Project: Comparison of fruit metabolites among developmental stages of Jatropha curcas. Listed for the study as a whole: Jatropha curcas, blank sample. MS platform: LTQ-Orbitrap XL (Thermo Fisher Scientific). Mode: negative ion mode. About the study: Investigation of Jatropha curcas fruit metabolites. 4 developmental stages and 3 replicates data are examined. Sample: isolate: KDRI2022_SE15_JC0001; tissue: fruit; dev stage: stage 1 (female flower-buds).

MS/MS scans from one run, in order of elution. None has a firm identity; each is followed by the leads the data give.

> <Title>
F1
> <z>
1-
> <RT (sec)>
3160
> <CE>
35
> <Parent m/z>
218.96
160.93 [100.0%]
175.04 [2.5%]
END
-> Ion formula probably C8H5Cl2O3-.

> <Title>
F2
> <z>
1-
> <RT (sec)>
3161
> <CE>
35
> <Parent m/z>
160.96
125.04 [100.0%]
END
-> Ion formula C6H3Cl2O-; adduct and structure open. May be an in-source fragment.

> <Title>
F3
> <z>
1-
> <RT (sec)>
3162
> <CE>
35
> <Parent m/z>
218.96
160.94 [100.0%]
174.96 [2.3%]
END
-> Ion formula probably C8H5Cl2O3-.

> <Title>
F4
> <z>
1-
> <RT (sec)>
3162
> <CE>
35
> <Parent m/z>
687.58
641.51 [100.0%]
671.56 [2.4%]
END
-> Likely inorganic or metal-containing ion. This scan alone may not settle the call.

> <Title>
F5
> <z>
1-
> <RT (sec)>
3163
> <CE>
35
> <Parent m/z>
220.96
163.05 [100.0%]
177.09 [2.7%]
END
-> Ion formula probably C8H5Cl2O3-. What was isolated is the M+2 isotope of that ion.

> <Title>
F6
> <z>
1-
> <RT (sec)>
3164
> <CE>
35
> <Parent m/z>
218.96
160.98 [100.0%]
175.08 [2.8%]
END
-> Ion formula probably C8H5Cl2O3-. This scan alone may not settle the call.

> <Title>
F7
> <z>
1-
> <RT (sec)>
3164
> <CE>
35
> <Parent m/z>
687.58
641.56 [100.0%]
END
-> Likely inorganic or metal-containing ion. This scan alone may not settle the call.

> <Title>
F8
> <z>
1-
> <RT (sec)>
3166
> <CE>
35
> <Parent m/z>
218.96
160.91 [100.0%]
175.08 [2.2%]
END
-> Ion formula probably C8H5Cl2O3-. This scan alone may not settle the call.

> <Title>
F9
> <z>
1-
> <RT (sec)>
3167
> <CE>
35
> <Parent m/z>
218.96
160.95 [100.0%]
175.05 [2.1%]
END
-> Ion formula C8H5Cl2O3-; adduct and structure open. This scan alone may not settle the call.

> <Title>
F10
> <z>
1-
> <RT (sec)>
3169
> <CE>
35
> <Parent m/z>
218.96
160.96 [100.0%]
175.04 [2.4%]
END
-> Ion formula C8H5Cl2O3-; adduct and structure open.

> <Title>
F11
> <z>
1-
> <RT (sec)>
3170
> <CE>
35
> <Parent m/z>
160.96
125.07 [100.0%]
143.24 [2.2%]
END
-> Ion formula C6H3Cl2O-; adduct and structure open. May be an in-source fragment.

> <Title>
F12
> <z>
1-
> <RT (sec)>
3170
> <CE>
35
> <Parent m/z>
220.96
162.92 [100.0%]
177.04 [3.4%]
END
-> Ion formula C8H5Cl2O3-; adduct and structure open. What was isolated is the M+2 isotope of that ion.

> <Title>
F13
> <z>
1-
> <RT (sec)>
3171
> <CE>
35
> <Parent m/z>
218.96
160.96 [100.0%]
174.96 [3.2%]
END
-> Ion formula C8H5Cl2O3-; adduct and structure open. This scan alone may not settle the call.

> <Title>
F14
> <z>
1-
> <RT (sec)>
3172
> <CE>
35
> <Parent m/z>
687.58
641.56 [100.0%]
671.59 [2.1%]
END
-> Likely inorganic or metal-containing ion. This scan alone may not settle the call.

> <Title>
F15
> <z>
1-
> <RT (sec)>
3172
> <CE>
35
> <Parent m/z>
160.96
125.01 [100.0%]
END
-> Ion formula C6H3Cl2O-; adduct and structure open. May be an in-source fragment.
